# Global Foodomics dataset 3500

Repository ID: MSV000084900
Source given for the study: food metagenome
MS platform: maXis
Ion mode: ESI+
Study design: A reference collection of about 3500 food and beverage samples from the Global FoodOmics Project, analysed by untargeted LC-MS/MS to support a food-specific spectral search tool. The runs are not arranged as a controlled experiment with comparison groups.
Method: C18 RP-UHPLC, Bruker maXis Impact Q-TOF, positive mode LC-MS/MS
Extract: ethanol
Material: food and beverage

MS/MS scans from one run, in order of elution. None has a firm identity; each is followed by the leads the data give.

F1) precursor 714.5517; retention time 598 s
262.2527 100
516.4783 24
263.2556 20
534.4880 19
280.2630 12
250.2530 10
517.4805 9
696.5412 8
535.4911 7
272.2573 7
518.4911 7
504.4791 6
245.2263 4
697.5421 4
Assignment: Neutral losses: C6H12O6 to 534.4880. Tentatively the lipid HexCer 34:2;O3 (C40H75NO9, [M+H]+). Estimated probability 0.53.

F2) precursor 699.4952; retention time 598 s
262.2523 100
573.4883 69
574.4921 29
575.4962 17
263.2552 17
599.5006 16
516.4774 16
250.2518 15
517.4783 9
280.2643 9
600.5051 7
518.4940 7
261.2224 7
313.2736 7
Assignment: The ion is C39H72O8P+. Estimated probability 0.92.

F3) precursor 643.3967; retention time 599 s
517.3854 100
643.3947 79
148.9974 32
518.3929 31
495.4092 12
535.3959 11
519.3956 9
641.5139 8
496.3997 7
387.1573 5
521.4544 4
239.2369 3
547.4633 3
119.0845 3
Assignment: Ion formula probably C32H61NaO9P+. Estimated probability 0.62.

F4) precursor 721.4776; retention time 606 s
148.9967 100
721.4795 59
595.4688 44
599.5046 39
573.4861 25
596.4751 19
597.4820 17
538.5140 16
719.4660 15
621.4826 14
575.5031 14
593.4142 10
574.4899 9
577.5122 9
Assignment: Likely CCC=CCC=CCC=CCCCCCCCC(=O)OC(COC(=O)CCCCCCCCCCCCCCC)COP(=O)(O)OCC or a close isomer (C39H71O8P, [M+Na]+). Estimated probability 0.89.
Ranked candidates for C39H71O8P [M+Na]+: CCC=CCC=CCC=CCCCCCCCC(=O)OC(COC(=O)CCCCCCCCCCCCCCC)COP(=O)(O)OCC (26%); CCCC=CCC=CCCCCCCCC(=O)OC(COC(=O)CCCCCCCC=CCCCCCCCC)COP(=O)(O)OCC (4%); CCC=CCC=CCC=CCCCCCCCCCC(=O)OC(COC(=O)CCCCCCCCCCCCC)COP(=O)(O)OCC (3%); other (67%)

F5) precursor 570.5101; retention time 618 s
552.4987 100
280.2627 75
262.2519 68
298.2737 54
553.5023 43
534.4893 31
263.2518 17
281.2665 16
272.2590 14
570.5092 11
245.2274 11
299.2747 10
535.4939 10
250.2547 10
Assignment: Neutral losses: H2O to 552.4987, 2 H2O to 534.4893. C34H68NO5+; most likely C34H67NO5 as [M+H]+. No structure assigned. Estimated probability 0.99.

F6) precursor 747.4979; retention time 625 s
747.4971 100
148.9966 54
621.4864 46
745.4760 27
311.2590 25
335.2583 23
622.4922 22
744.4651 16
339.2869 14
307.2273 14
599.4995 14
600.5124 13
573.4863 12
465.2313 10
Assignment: Ion formula probably C43H72O8P+. Estimated probability 0.51.
Ranked candidates for C43H71O8P [M+H]+: CCC=CCC=CCC=CCC=CCC=CCC=CCCC(=O)OC(COC(=O)CCCCCCCC=CCCCCCC)COP(=O)(O)OCC (16%); CCC=CCC=CCC=CCC=CCCCCCCC(=O)OC(COC(=O)CCCCCCCC=CCC=CCC=CCC)COP(=O)(O)OCC (6%); CCC=CCC=CCC=CCC=CCCCCCCCCC(=O)OC(COC(=O)CCCCCC=CCC=CCC=CCC)COP(=O)(O)OCC (6%); CCC=CCC=CCC=CCC=CCC=CCCCCCC(=O)OC(COC(=O)CCCCCCCC=CCC=CCCC)COP(=O)(O)OCC (5%); other (67%)

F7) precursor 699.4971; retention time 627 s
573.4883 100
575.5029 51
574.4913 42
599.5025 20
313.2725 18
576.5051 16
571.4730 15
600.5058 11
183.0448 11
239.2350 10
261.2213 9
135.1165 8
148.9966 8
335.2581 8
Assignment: Tentatively CCC=CCC=CCC=CCCCCCCCC(=O)OC(COC(=O)CCCCCCCCCCCCCCC)COP(=O)(O)OCC or a related isomer (C39H71O8P, [M+H]+). Likely class: Glycerophospholipids. Estimated probability 0.65.
Ranked candidates for C39H71O8P [M+H]+: CCC=CCC=CCC=CCCCCCCCC(=O)OC(COC(=O)CCCCCCCCCCCCCCC)COP(=O)(O)OCC (65%); CCC=CCC=CCC=CCCCCCCCC(=O)OCC(COP(=O)(O)OCC)OC(=O)CCCCCCCCCCCCCCC (in silico) (4%); other (31%)

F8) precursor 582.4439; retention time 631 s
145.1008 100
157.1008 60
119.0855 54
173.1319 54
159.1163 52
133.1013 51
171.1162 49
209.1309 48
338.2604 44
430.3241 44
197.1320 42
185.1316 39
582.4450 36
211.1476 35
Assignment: Fragments with one fitting formula: 173.1319 C13H17+, 159.1163 C12H15+, 157.1008 C12H13+, 145.1008 C11H13+, 119.0855 C9H11+. Ranked ion formulas (unconfirmed): C37H61NO2P+ (100% of fragment height).

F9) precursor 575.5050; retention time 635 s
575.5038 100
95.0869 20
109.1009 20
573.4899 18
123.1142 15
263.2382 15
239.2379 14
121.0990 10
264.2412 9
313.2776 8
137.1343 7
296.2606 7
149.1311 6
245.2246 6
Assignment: Ion formula probably C37H67O4+. This scan alone may not settle the call.

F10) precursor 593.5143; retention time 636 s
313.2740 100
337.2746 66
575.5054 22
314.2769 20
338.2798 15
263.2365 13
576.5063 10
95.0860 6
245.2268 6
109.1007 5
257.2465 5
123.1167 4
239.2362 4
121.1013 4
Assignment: Ion formula probably C37H69O5+.

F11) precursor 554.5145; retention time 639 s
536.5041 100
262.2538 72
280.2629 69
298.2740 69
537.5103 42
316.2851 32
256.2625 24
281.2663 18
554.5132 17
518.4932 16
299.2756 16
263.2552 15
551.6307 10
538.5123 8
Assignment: Neutral losses: H2O to 536.5041, 2 H2O to 518.4932. Tentatively the lipid Cer 34:1;O3 (C34H67NO4, [M+H]+). Estimated probability 0.62.

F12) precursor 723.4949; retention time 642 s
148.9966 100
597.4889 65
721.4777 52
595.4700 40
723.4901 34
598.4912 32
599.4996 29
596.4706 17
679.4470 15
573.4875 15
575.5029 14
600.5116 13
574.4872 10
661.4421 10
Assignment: Tentatively 1-palmitoyl-2-linoleoyl-glycero-3-phosphoethanol, CCCCCC=CCC=CCCCCCCCC(=O)OC(COC(=O)CCCCCCCCCCCCCCC)COP(=O)(O)OCC or a related isomer (C39H73O8P, [M+Na]+). This scan alone may not settle the call. Estimated probability 0.70.
Ranked candidates for C39H73O8P [M+Na]+: 1-palmitoyl-2-linoleoyl-glycero-3-phosphoethanol, CCCCCC=CCC=CCCCCCCCC(=O)OC(COC(=O)CCCCCCCCCCCCCCC)COP(=O)(O)OCC (9%); CCCCC=CCC=CCCCCCCCC(=O)OC(COC(=O)CCCCCCCCCCCCCCCC)COP(=O)(O)OCC (8%); CCCCCC=CCC=CCCCCCCCC(=O)OC(COC(=O)C(C)CCCCCCCCCCCCC)COP(=O)(O)OCC (6%); CCCC=CCC=CCCCCCCCC(=O)OC(COC(=O)CCCCCCCCCCCCCCCCC)COP(=O)(O)OCC (5%); other (72%)

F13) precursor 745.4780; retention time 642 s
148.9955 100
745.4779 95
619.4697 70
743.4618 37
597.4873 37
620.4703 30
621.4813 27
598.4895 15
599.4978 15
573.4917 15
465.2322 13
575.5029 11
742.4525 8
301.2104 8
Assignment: C41H71NaO8P+; most likely C41H71O8P as [M+Na]+. No structure assigned. Estimated probability 0.92.
Ranked candidates for C41H71O8P [M+Na]+: CCC=CCC=CCC=CCCCCCCCC(=O)OC(COC(=O)CCCCCCCC=CCC=CCCCCC)COP(=O)(O)OCC (30%); other (70%)

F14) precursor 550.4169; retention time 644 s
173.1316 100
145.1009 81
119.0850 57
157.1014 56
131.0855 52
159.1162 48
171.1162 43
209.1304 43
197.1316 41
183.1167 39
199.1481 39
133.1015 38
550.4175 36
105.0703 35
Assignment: Fragments with one fitting formula: 173.1316 C13H17+, 157.1014 C12H13+, 145.1009 C11H13+, 131.0855 C10H11+, 119.0850 C9H11+.

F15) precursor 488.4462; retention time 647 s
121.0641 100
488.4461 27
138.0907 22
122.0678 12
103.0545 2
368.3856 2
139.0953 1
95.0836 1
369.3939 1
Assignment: Tentatively N-Tetracosanoyltyramine, CCCCCCCCCCCCCCCCCCCCCCCC(=O)NCCc1ccc(O)cc1 or a related isomer (C32H57NO2, [M+H]+). Estimated probability 0.68.
Ranked candidates for C32H57NO2 [M+H]+: N-Tetracosanoyltyramine, CCCCCCCCCCCCCCCCCCCCCCCC(=O)NCCc1ccc(O)cc1 (68%); other (32%)

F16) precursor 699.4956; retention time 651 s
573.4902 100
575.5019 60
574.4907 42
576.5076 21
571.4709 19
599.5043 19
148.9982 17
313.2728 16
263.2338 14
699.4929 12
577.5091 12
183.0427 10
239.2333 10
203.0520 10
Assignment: Ion formula probably C39H72O8P+. This ion alone may not settle the call. Estimated probability 0.69.

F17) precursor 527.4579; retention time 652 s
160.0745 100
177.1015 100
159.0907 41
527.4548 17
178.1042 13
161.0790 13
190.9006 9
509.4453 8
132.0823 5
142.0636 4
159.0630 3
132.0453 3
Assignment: Likely N-lignoceroyl-5-hydroxytryptamide, CCCCCCCCCCCCCCCCCCCCCCCC(=O)NCCc1c[nH]c2ccc(O)cc12 or a close isomer (C34H58N2O2, [M+H]+). Estimated probability 0.79.
Ranked candidates for C34H58N2O2 [M+H]+: N-lignoceroyl-5-hydroxytryptamide, CCCCCCCCCCCCCCCCCCCCCCCC(=O)NCCc1c[nH]c2ccc(O)cc12 (79%); other (21%)

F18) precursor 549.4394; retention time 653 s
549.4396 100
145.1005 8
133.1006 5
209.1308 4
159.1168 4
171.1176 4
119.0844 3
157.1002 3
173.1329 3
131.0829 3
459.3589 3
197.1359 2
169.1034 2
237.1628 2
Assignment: Likely N-lignoceroyl-5-hydroxytryptamide, CCCCCCCCCCCCCCCCCCCCCCCC(=O)NCCc1c[nH]c2ccc(O)cc12 or a close isomer (C34H58N2O2, [M+Na]+). This ion alone may not settle the call. Estimated probability 0.74.

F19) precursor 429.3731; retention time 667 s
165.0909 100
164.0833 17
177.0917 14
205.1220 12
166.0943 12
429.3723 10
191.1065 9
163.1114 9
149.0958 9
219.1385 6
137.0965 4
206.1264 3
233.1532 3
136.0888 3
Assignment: C29H49O2+; most likely C29H48O2 as [M+H]+. No structure assigned. Estimated probability 0.74.
Ranked candidates for C29H48O2 [M+H]+: C=C(C)CCCC(C)CCCC(C)CCCC1(C)CCc2c(C)c(O)c(C)c(C)c2O1 (30%); C=C(C)C(CCC(C)CCCC(C)C)CCC1(C)CCc2c(C)c(O)c(C)c(C)c2O1 (3%); other (67%)

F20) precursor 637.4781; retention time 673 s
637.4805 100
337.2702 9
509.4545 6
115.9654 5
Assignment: C39H66NaO5+; most likely C39H66O5 as [M+Na]+. No structure assigned. This scan alone may not settle the call. Estimated probability 0.74.

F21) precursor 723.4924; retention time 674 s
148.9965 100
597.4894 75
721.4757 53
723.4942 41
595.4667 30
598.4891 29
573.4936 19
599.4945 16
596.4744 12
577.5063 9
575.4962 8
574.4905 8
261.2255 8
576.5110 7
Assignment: Ion formula probably C39H73NaO8P+. This ion alone may not settle the call. Estimated probability 0.61.

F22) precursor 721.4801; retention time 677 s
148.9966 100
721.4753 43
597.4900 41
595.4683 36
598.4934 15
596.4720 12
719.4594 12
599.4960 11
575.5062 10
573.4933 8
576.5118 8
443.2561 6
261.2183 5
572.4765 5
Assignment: Likely CCC=CCC=CCC=CCCCCCCCC(=O)OC(COC(=O)CCCCCCCCCCCCCCC)COP(=O)(O)OCC or a close isomer (C39H71O8P, [M+Na]+). Estimated probability 0.89.
Ranked candidates for C39H71O8P [M+Na]+: CCC=CCC=CCC=CCCCCCCCC(=O)OC(COC(=O)CCCCCCCCCCCCCCC)COP(=O)(O)OCC (21%); CCCC=CCC=CCCCCCCCC(=O)OC(COC(=O)CCCCCCCC=CCCCCCCCC)COP(=O)(O)OCC (4%); CCC=CCC=CCC=CCCCCCCCCCC(=O)OC(COC(=O)CCCCCCCCCCCCC)COP(=O)(O)OCC (3%); other (72%)

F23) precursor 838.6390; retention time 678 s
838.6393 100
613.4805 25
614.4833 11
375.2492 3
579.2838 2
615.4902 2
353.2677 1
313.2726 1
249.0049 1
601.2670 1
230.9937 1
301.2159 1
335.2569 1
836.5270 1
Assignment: The ion is C46H89NNaO10+. This ion alone may not settle the call.

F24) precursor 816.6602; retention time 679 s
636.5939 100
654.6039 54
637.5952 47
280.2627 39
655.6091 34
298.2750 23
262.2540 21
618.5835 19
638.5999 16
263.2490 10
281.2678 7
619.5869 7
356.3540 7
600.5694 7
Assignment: Neutral losses: C6H10O5 to 654.6039, C6H12O6 to 636.5939. Tentatively the lipid HexCer 40:1;O4 (C46H89NO10, [M+H]+). Estimated probability 0.67.

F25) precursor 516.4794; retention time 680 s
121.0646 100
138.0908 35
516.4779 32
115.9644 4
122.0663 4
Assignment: Tentatively N-[2-(4-hydroxyphenyl)ethyl]hexacosanamide, CCCCCCCCCCCCCCCCCCCCCCCCCC(=O)NCCc1ccc(O)cc1 or a related isomer (C34H61NO2, [M+H]+). Likely class: Phenols. Estimated probability 0.57.
Ranked candidates for C34H61NO2 [M+H]+: N-[2-(4-hydroxyphenyl)ethyl]hexacosanamide, CCCCCCCCCCCCCCCCCCCCCCCCCC(=O)NCCc1ccc(O)cc1 (57%); other (43%)

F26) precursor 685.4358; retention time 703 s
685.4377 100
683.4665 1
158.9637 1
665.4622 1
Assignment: Ion formula probably C42H63NaO4P+. This ion alone may not settle the call.

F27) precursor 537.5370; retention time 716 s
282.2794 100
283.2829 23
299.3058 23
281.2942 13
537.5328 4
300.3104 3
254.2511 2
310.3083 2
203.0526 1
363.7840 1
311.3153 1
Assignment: Tentatively N-[2-(hexadecanoylamino)ethyl]hexadecanamide, CCCCCCCCCCCCCCCC(=O)NCCNC(=O)CCCCCCCCCCCCCCC or a related isomer (C34H68N2O2, [M+H]+). Estimated probability 0.68.
Ranked candidates for C34H68N2O2 [M+H]+: N-[2-(hexadecanoylamino)ethyl]hexadecanamide, CCCCCCCCCCCCCCCC(=O)NCCNC(=O)CCCCCCCCCCCCCCC (68%); other (32%)

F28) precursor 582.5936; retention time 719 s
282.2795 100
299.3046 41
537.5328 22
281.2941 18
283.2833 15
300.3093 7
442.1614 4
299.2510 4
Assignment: Neutral losses: C2H7N to 537.5328. Likely N-[2-(hexadecanoylamino)ethyl]octadecanamide, CCCCCCCCCCCCCCCCCC(=O)NCCNC(=O)CCCCCCCCCCCCCCC or a close isomer (C36H72N2O2, [M+NH4]+). Estimated probability 0.71.
Ranked candidates for C36H72N2O2 [M+NH4]+: N-[2-(hexadecanoylamino)ethyl]octadecanamide, CCCCCCCCCCCCCCCCCC(=O)NCCNC(=O)CCCCCCCCCCCCCCC (71%); other (29%)

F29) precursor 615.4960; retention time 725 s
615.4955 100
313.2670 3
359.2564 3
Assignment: Ion formula probably C37H68NaO5+. This scan alone may not settle the call.
